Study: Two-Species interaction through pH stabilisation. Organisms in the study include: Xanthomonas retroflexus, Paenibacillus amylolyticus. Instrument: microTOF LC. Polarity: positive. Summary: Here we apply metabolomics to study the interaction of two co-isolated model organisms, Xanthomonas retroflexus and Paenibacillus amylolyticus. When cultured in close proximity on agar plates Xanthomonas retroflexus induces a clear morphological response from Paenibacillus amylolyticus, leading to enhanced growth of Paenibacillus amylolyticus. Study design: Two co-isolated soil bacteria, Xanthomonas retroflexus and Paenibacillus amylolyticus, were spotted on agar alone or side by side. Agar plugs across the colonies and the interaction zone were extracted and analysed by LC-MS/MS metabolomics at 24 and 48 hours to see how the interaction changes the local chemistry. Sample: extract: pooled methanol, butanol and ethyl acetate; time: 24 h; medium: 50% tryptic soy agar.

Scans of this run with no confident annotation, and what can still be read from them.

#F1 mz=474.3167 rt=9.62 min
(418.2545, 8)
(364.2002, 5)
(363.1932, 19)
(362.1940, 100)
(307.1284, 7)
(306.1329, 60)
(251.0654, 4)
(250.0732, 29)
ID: Best ion formula, uncertain: C28H45NO3P+. A better scan would help confirm this.

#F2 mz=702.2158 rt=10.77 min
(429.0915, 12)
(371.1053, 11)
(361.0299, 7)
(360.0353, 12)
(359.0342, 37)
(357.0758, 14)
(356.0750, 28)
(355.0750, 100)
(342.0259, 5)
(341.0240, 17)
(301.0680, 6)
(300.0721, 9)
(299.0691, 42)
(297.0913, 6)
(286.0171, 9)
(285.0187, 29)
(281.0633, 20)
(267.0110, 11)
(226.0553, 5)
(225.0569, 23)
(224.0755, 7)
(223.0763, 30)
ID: Likely siloxane background ion. A better scan would help confirm this.

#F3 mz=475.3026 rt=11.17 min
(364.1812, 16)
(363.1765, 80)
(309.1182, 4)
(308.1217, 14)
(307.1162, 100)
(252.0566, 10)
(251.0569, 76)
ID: Best ion formula, uncertain: C28H44O4P+. A better scan would help confirm this. Some main peaks are unassigned, so the spectrum may be mixed.

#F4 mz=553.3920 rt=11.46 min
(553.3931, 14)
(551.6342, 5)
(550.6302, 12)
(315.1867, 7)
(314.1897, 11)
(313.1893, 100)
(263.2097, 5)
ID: Best ion formula, uncertain: C30H58NaO5S+. A better scan would help confirm this. Some main peaks are unassigned, so the spectrum may be mixed.

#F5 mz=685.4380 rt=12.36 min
(685.4346, 100) <C42H63NaO4P+ precursor>
(553.3404, 3) <C32H51NaO4P+>
(552.3276, 2)
(497.2724, 3)
(496.2762, 3)
(440.2084, 3)
(228.2438, 3)
ID: [M+Na]+ of C42H63O4P, probably Tris(2,4-di-tert-butylphenyl)phosphate, CC(C)(C)c1ccc(OP(=O)(Oc2ccc(C(C)(C)C)cc2C(C)(C)C)Oc2ccc(C(C)(C)C)cc2C(C)(C)C)c(C(C)(C)C)c1. Class: Organic phosphoric acids and derivatives. Another ion of the same compound would help confirm this.
